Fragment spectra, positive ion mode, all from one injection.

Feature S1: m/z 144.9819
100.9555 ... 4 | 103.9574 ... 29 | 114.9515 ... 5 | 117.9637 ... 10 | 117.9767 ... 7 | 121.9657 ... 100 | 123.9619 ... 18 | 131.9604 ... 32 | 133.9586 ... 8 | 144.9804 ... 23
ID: Reads as inorganic or metal-containing ion. Estimated probability 0.80. Eluted at 766 s.

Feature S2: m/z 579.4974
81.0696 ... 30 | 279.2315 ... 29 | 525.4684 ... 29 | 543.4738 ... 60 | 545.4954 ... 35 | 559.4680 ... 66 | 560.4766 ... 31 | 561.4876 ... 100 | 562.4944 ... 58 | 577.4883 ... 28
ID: Main product ions: 561.4876 C36H65O4+, 81.0696 C6H9+. Ion formula probably C36H67O5+. Eluted at 767 s.

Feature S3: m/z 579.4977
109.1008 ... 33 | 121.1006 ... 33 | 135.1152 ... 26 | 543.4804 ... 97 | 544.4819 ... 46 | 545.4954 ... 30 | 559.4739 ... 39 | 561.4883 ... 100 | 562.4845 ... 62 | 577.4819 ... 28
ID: Composition C36H67O5+; not identified further. A better scan would help confirm this. Eluted at 768 s.

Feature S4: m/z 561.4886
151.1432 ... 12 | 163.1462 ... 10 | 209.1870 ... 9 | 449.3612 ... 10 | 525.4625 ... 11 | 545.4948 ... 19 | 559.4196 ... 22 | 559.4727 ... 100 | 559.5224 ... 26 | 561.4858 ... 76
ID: Ion formula probably C36H65O4+. Eluted at 768 s.

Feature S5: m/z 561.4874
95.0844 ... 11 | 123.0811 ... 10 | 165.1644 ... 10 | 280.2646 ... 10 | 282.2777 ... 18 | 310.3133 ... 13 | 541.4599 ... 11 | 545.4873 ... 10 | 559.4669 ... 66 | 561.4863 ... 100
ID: Main product ions: 165.1644 C12H21+, 123.0811 C8H11O+, 95.0844 C7H11+. Ion formula probably C36H65O4+. Eluted at 769 s.

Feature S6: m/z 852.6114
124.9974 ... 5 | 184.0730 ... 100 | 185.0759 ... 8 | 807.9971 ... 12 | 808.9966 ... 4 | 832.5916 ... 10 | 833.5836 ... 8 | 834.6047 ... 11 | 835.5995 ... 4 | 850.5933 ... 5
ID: Ion formula probably C48H87NO9P+. This ion alone may not settle the call. Estimated probability 0.70. Eluted at 769 s.

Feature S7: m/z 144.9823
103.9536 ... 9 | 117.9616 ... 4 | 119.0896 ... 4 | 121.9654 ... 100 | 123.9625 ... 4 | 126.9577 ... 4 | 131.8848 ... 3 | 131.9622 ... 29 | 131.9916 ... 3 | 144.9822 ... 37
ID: Reads as inorganic or metal-containing ion. Estimated probability 0.80. Eluted at 769 s.

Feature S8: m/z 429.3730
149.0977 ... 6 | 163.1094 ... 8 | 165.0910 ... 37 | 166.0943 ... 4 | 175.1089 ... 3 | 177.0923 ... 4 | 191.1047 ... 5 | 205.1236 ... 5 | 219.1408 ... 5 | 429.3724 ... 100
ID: Composition C29H49O2+; not identified further. A better scan would help confirm this. Estimated probability 0.97. Eluted at 770 s.

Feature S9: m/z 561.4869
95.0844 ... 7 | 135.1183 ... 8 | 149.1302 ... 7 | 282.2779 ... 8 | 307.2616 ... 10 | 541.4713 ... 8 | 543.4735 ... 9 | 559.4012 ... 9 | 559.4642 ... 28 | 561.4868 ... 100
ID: Assigned ions: 307.2616 C20H35O2+, 95.0844 C7H11+. Ion formula probably C36H65O4+. Eluted at 770 s.

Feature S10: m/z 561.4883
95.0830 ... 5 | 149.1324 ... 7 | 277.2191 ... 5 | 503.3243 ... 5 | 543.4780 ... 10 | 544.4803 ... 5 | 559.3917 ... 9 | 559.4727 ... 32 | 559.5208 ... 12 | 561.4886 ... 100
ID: Assigned ions: 543.4780 C36H63O3+, 149.1324 C11H17+. Ion formula probably C36H65O4+. Eluted at 771 s.

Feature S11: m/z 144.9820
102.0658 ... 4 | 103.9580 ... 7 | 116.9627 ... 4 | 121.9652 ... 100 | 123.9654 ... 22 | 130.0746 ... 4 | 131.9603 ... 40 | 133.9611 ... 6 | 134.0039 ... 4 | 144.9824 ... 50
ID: Reads as inorganic or metal-containing ion. Estimated probability 0.80. Eluted at 771 s.

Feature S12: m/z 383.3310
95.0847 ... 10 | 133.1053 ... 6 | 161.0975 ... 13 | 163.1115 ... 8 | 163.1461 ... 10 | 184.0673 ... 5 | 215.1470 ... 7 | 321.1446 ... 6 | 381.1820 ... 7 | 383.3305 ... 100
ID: Ion formula probably C27H43O+. A better scan would help confirm this. Eluted at 772 s.

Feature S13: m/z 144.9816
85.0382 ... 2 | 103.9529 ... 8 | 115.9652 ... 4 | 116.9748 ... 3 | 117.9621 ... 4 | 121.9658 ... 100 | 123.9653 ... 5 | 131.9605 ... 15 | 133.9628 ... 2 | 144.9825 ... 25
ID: Reads as inorganic or metal-containing ion. Estimated probability 0.80. Eluted at 773 s.

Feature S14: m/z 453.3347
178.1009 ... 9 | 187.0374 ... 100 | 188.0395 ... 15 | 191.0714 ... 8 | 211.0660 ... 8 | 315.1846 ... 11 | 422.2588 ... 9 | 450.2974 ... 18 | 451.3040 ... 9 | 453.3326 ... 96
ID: Ion formula probably C28H46NaO3+. This ion alone may not settle the call. Eluted at 777 s.

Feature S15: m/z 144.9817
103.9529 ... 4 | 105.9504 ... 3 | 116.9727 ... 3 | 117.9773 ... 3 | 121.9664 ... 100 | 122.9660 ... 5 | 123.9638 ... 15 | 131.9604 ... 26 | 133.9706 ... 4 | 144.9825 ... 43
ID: Reads as inorganic or metal-containing ion. Estimated probability 0.80. Eluted at 777 s.

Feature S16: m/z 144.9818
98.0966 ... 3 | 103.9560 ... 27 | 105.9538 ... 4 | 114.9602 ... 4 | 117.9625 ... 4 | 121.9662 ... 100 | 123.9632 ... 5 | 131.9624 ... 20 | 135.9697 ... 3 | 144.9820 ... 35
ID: Reads as inorganic or metal-containing ion. Estimated probability 0.80. Eluted at 779 s.

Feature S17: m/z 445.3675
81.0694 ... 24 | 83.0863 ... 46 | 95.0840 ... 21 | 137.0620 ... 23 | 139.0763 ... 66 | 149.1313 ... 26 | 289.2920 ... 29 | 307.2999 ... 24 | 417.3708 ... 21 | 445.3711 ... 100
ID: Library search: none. No formula scored well. Small ions: 81.0694 C6H9+. Eluted at 779 s.

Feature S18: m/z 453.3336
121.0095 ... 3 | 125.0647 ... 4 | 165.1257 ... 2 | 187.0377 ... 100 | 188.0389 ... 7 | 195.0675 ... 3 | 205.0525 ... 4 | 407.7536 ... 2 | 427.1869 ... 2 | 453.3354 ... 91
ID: Ion formula probably C28H46NaO3+. This ion alone may not settle the call. Eluted at 779 s.

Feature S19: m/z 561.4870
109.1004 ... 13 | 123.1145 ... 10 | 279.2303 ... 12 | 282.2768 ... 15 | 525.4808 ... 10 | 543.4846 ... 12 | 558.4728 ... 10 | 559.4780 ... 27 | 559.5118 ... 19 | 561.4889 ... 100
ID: Ion formula probably C36H65O4+. A better scan would help confirm this. Eluted at 780 s.

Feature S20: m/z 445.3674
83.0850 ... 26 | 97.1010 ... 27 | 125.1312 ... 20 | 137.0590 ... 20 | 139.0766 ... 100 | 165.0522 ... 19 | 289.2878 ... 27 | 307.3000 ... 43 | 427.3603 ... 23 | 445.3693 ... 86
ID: Assigned ions: 307.3000 C21H39O+, 289.2878 C21H37+, 97.1010 C7H13+, 83.0850 C6H11+. Composition C29H49O3+; not identified further. Estimated probability 0.98. Eluted at 780 s.
Chance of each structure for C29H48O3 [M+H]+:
CC(=CCC1=C(C)C(=O)C2(C)OC2(C)C1=O)CCCC(C)CCCC(C)CCCC(C)C: 0.07
Cc1c(C)c2c(c(C=O)c1O)CCC(C)(CCCC(C)CCCC(C)CCCC(C)C)O2: 0.04
not listed: 0.89

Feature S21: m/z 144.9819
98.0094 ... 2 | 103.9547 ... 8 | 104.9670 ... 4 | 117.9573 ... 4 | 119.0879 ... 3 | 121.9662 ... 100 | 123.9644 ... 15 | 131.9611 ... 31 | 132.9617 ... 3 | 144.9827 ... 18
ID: Reads as inorganic or metal-containing ion. Estimated probability 0.80. Eluted at 781 s.

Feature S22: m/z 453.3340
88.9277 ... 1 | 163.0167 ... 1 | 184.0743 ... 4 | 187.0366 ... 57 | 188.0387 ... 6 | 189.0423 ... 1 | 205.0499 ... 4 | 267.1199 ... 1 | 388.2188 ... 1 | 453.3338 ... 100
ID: Ion formula probably C28H46NaO3+. This ion alone may not settle the call. Estimated probability 0.78. Eluted at 781 s.

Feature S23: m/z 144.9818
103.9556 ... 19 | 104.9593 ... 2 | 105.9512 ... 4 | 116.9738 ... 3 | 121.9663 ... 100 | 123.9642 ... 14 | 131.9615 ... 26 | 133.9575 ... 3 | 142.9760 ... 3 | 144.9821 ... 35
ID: Reads as inorganic or metal-containing ion. Estimated probability 0.80. Eluted at 782 s.

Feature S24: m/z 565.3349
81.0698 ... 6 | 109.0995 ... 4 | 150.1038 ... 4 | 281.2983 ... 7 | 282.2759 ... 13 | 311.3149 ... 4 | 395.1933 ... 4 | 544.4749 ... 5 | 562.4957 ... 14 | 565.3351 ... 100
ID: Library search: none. No formula scored well. Small ions: 81.0698 C6H9+. Eluted at 782 s.

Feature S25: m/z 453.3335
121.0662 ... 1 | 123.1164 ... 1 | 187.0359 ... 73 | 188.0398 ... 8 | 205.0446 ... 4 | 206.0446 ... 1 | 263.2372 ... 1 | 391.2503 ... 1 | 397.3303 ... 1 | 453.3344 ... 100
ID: Ion formula probably C28H46NaO3+. This ion alone may not settle the call. Estimated probability 0.82. Eluted at 783 s.

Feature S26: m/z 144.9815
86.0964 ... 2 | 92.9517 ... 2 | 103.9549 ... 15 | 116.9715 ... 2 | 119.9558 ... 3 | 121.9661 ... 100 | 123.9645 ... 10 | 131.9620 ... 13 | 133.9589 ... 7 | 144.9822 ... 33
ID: Reads as inorganic or metal-containing ion. Estimated probability 0.80. Eluted at 783 s.

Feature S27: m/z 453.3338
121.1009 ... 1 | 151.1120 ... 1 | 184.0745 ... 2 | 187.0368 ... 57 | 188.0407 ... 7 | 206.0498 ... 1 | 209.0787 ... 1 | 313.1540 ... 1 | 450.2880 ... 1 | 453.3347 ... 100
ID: Ion formula probably C28H46NaO3+. This ion alone may not settle the call. Estimated probability 0.80. Eluted at 784 s.

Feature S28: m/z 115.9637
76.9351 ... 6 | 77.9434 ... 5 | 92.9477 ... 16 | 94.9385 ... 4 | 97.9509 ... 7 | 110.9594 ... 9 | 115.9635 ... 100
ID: Reads as inorganic or metal-containing ion. A better scan would help confirm this. Estimated probability 0.77. Eluted at 784 s.

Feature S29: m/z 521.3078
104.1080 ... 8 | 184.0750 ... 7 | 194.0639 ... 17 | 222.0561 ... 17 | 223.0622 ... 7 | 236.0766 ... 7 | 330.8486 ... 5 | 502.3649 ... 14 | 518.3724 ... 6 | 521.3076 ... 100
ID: Reads as siloxane background ion. A better scan would help confirm this. Estimated probability 0.93. Eluted at 784 s.

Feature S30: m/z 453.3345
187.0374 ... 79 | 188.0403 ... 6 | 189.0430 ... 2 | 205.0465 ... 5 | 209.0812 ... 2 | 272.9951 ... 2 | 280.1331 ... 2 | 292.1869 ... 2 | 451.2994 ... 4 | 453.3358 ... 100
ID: Ion formula probably C28H46NaO3+. This ion alone may not settle the call. Eluted at 785 s.

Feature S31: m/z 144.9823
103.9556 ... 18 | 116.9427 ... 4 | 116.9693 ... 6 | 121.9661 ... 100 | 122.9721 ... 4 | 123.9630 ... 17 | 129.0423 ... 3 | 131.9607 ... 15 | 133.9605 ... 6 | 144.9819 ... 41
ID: Ion formula probably C5H2N2NaS+. A better scan would help confirm this. Some main peaks are unassigned, so the spectrum may be mixed. Eluted at 785 s.

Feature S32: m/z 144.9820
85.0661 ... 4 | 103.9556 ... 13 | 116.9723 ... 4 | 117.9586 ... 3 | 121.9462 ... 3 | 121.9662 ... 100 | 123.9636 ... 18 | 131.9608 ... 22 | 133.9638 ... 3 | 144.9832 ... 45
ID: Reads as inorganic or metal-containing ion. Estimated probability 0.80. Eluted at 786 s.

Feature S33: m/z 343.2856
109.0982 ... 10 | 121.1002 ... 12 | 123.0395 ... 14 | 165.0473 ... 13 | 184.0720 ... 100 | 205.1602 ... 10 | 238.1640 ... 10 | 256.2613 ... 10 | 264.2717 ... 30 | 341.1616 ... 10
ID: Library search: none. No formula scored well. Eluted at 789 s.

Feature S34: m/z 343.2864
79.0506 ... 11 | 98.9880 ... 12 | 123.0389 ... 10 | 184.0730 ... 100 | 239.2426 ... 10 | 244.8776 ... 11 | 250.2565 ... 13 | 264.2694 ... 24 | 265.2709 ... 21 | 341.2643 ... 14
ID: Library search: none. No formula scored well. Eluted at 790 s.

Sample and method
Organism or sample type: Homo sapiens
Mass spectrometer: maXis 4G
Preparation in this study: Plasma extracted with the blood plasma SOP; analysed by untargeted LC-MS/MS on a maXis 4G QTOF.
Clinical group: healthy
Material: blood plasma
Dataset: Nobel twin study blood plasma
